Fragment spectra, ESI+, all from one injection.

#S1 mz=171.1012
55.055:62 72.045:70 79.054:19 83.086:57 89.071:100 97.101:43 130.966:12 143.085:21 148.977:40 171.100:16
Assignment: Losses from the precursor: C2H2O3 to 97.101. By mass alone: 97.101 C7H13+, 83.086 C6H11+, 79.054 C6H7+, 55.055 C4H7+. No confident formula. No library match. RT = 3.3 min

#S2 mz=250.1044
67.054:7[C5H7+] 81.070:9[C6H9+] 93.070:7[C7H9+] 107.049:12[C7H7O+] 121.065:11[C8H9O+] 131.085:7[C10H11+] 136.037:28[C5H7NNaO2+] 227.059:20 245.069:10 250.104:100[precursor]
Assignment: Best ion formula, uncertain: C11H17NNaO4+. A better scan would help confirm this. Estimated probability 0.69. RT = 3.3 min

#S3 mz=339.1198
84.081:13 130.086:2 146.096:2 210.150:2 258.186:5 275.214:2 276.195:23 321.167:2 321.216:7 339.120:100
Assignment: By mass alone: 146.096 C10H12N+, 130.086 C6H12NO2+, 84.081 C5H10N+. Commonly read as 84.081 (lysine or pipecolate immonium), though other structures fit. No confident formula. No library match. RT = 3.3 min

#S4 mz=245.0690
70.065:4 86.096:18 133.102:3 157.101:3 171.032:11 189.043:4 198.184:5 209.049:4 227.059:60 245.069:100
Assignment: Losses from the precursor: H2O to 227.059. By mass alone: 86.096 C5H12N+, 70.065 C4H8N+. Commonly read as 86.096 (leucine or isoleucine immonium), though other structures fit. No confident formula. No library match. RT = 3.3 min

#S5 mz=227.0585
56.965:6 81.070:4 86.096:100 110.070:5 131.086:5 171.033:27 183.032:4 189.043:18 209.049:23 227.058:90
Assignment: Likely metal adduct ion. A better scan would help confirm this. Estimated probability 0.95. RT = 3.3 min

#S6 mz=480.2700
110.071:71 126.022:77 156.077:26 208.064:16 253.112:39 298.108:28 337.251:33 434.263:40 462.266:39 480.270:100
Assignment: By mass alone: 110.071 C5H8N3+. Commonly read as 110.071 (histidine immonium), though other structures fit. No confident formula. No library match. RT = 3.3 min

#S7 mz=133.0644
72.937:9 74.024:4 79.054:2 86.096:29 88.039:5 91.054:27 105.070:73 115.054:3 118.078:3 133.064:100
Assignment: Losses from the precursor: CO to 105.070, C2H2O to 91.054. By mass alone: 105.070 C8H9+, 91.054 C7H7+, 86.096 C5H12N+. Commonly read as 91.054 (benzyl or tropylium), 86.096 (leucine or isoleucine immonium), though other structures fit. No confident formula. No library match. RT = 3.3 min

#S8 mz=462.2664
126.022:78[C2H8NO3S+] 199.148:18[C15H19+] 208.064:35[C7H14NO4S+] 209.131:35[C16H17+] 227.143:26[C16H19O+] 227.179:18[C17H23+] 241.195:17[C18H25+] 319.242:49[C24H31+] 337.252:84[C24H33O+] 462.265:100[precursor]
Assignment: Best ion formula, uncertain: C26H40NO4S+. Estimated probability 0.64. RT = 3.3 min

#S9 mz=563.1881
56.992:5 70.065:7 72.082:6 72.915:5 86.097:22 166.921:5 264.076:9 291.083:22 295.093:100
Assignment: By mass alone: 86.097 C5H12N+, 70.065 C4H8N+. Commonly read as 86.097 (leucine or isoleucine immonium), though other structures fit. No confident formula. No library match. RT = 3.3 min

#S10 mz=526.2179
72.081:7[C4H10N+] 84.080:8[C5H10N+] 86.096:8[C5H12N+] 295.107:9[C17H15N2O3+] 313.117:27[C17H17N2O4+] 325.117:35[C18H17N2O4+] 335.103:11[C19H15N2O4+] 353.112:100[C19H17N2O5+] 354.116:8 494.190:22[C26H28N3O7+ (CH4O lost)]
Assignment: Best ion formula, uncertain: C27H32N3O8+. Estimated probability 0.51. RT = 3.3 min

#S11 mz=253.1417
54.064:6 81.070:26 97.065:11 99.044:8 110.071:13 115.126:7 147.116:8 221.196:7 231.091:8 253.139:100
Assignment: By mass alone: 110.071 C5H8N3+, 99.044 C5H7O2+, 97.065 C6H9O+, 81.070 C6H9+. Commonly read as 110.071 (histidine immonium), though other structures fit. No confident formula. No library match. RT = 3.3 min

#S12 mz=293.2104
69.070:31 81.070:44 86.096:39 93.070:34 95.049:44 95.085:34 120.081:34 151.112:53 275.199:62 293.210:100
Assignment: Losses from the precursor: H2O to 275.199. By mass alone: 151.112 C10H15O+, 95.085 C7H11+, 95.049 C6H7O+, 93.070 C7H9+, 86.096 C5H12N+, 81.070 C6H9+, 69.070 C5H9+. Commonly read as 86.096 (leucine or isoleucine immonium), though other structures fit. No confident formula. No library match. RT = 3.3 min

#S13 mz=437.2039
50.054:4 53.912:4 70.065:9[C4H8N+] 84.081:25[C5H10N+] 183.113:6 204.101:5[C12H14NO2+] 211.107:6[C10H15N2O3+] 299.678:5 437.205:100[precursor]
Assignment: Best ion formula, uncertain: C23H30N2NaO5+. Estimated probability 0.64. RT = 3.3 min.
Possible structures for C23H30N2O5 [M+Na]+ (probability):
COc1cc(C(=O)NC(COc2ccccc2)CN2CCCC2)cc(OC)c1OC (33%)
none of these (67%)

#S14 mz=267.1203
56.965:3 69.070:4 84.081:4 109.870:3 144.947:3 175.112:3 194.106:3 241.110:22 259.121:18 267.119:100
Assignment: By mass alone: 84.081 C5H10N+, 69.070 C5H9+. Commonly read as 84.081 (lysine or pipecolate immonium), though other structures fit. No confident formula. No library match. RT = 3.3 min

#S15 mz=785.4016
84.081:33[C5H10N+] 132.084:100[C6H14NS+] 157.929:4 274.938:4 288.137:9 302.283:4[C21H36N+] 320.289:5[C16H38N3O3+] 387.206:21 455.862:5 712.571:5
Assignment: C38H57N8O8S+; most likely C38H56N8O8S as [M+H]+. No structure assigned. Estimated probability 0.74. RT = 3.3 min.
Possible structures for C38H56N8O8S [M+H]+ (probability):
CSCCC(C(=O)NC(CCC(N)=O)C(=O)NC(C(=O)NC(Cc1c[nH]c2ccccc12)C(=O)N1CCCC1C(=O)N1CCCC1C(=O)O)C(C)C)N(C)C (in silico) (10%)
none of these (90%)

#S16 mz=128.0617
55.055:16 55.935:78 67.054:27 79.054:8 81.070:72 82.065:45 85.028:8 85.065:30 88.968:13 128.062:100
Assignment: By mass alone: 79.054 C6H7+, 67.054 C5H7+. No confident formula. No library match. RT = 3.4 min

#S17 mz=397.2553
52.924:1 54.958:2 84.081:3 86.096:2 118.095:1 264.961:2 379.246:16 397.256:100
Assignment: Losses from the precursor: H2O to 379.246. By mass alone: 86.096 C5H12N+, 84.081 C5H10N+. Commonly read as 84.081 (lysine or pipecolate immonium), though other structures fit. No confident formula. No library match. RT = 3.4 min

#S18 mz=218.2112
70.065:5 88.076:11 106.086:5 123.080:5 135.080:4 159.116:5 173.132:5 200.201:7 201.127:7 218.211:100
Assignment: The ion is C12H28NO2+. RT = 3.4 min

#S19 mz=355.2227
82.065:90[C5H8N+] 84.081:100[C5H10N+] 98.060:19[C5H8NO+] 130.086:29[C6H12NO2+] 208.133:7[C12H18NO2+] 272.829:5 274.180:7[C17H24NO2+ (CH7NO3 lost)] 291.206:25[C17H27N2O2+ (CH2O2 + H2O lost)] 309.217:52[C17H29N2O3+ (CH2O2 lost)] 355.221:96[precursor]
Assignment: Best ion formula, uncertain: C18H31N2O5+. A better scan would help confirm this. Estimated probability 0.75. RT = 3.4 min

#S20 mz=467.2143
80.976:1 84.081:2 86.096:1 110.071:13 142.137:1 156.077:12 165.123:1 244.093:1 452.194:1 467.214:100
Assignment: The ion is C24H32N2NaO6+. This ion alone may not settle the call. RT = 3.4 min

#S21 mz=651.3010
140.070:39[C7H10NO2+] 142.086:53[C7H12NO2+] 164.070:32[C9H10NO2+] 166.086:66[C9H12NO2+] 297.123:31[C17H17N2O3+] 337.118:100[C19H17N2O4+] 338.125:38[C19H18N2O4+•] 339.134:65[C19H19N2O4+] 369.143:53[C20H21N2O5+] 510.224:35[C27H32N3O7+]
Assignment: C34H43N4O9+; most likely C34H42N4O9 as [M+H]+. No structure assigned. Estimated probability 0.87. RT = 3.4 min

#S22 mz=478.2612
126.022:100[C2H8NO3S+] 133.101:16[C10H13+] 208.063:21[C7H14NO4S+] 211.148:19[C16H19+] 225.164:15[C17H21+] 229.158:18[C16H21O+] 243.173:24[C17H23O+] 335.236:35[C24H31O+] 353.247:64[C24H33O2+] 478.261:36[precursor]
Assignment: C26H40NO5S+; most likely C26H43NO7S as [M+H-2H2O]+. No structure assigned. Estimated probability 0.74. RT = 3.4 min.
Possible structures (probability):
CC(CCC(=O)NCCS(=O)(=O)O)C1CCC2C3C=CC4CC(=O)CCC4(C)C3CC(O)C12C as [M+H-H2O]+ (in silico) (7%)
CC(CCC(=O)NCCS(=O)(=O)O)C1CCC2=C3CCC4CC(=O)CCC4(C)C3C=CC21C as [M+H]+ (in silico) (4%)
none of these (89%)

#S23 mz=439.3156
72.081:4[C4H10N+] 84.081:27[C5H10N+] 86.096:5[C5H12N+] 130.086:5[C6H12NO2+] 292.226:27[C18H30NO2+] 310.237:44[C18H32NO3+] 310.269:4 311.240:3 394.293:22[C23H40NO4+ (CH3NO lost)] 439.316:100[precursor]
Assignment: Best ion formula, uncertain: C24H43N2O5+. A better scan would help confirm this. Estimated probability 0.73. RT = 3.4 min

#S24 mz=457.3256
84.081:25[C5H10N+] 86.096:55[C5H12N+] 128.070:24[C6H10NO2+] 130.086:30[C6H12NO2+] 139.111:19[C9H15O+] 147.113:18[C6H15N2O2+] 185.165:24[C10H21N2O+] 275.201:21 293.210:100[C18H29O3+] 311.221:41[C18H31O4+]
Assignment: Best ion formula, uncertain: C24H45N2O6+. A better scan would help confirm this. Estimated probability 0.73. RT = 3.4 min

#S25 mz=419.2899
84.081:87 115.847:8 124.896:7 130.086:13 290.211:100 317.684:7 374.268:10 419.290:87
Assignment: Candidate ion formulas, none certain: C24H39N2O4+ 0.61. If right, neutral C24H38N2O4, [M+H]+. Assuming C24H39N2O4+: fragment formulas: 374.268 C23H36NO3+, 290.211 C18H28NO2+, 130.086 C6H12NO2+, 84.081 C5H10N+. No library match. RT = 3.4 min

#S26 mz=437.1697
72.081:62[C4H10N+] 84.081:5[C5H10N+] 86.097:6[C5H12N+] 318.052:5 349.072:14 366.096:9[C20H16NO6+ (C4H9N lost)] 378.096:100[C21H16NO6+ (C3H9N lost)] 420.143:73[C24H22NO6+ (NH3 lost)] 421.143:8 437.168:45[precursor]
Assignment: Best ion formula, uncertain: C24H25N2O6+. Estimated probability 0.82. RT = 3.4 min

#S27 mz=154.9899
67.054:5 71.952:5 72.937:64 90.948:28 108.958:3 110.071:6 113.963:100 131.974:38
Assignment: Likely inorganic or metal-containing ion. Estimated probability 0.80. RT = 3.5 min

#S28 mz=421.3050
84.081:55[C5H10N+] 86.097:7[C5H12N+] 130.086:12[C6H12NO2+] 267.244:7 274.216:14[C18H28NO+] 292.226:84[C18H30NO2+] 293.229:7 296.903:6 376.285:10[C23H38NO3+ (CH3NO lost)] 421.304:100[precursor]
Assignment: Best ion formula, uncertain: C24H41N2O4+. Estimated probability 0.73. RT = 3.5 min

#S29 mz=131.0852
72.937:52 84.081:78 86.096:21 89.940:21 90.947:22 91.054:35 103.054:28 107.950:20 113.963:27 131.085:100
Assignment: Losses from the precursor: C2H4 to 103.054. By mass alone: 103.054 C8H7+, 91.054 C7H7+. Commonly read as 91.054 (benzyl or tropylium), though other structures fit. No confident formula. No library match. RT = 3.5 min

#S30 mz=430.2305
70.065:8[C4H8N+] 133.153:4 191.114:4[C9H16N2NaO+] 236.126:27[C11H19NNaO3+] 291.986:5 302.158:5 333.178:43[C16H26N2NaO4+ (C5H7NO lost)] 385.193:28 408.896:5 430.230:100[precursor]
Assignment: Best ion formula, uncertain: C21H33N3NaO5+. A better scan would help confirm this. Estimated probability 0.75. RT = 3.5 min

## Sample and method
Organism or sample type: Mus musculus
Mass spectrometer: Q Exactive
This injection: method: C18 reverse phase, positive mode, Q Exactive; latitude and longitude as deposited: 42.06 N, 87.67 W; time: necropsy; material: stool; strain: C57BL/6N; treatment: BBS (control); extract: methanol-water (1:1); sleep: ad libitum
Project: ONR Primary - Stool
MassIVE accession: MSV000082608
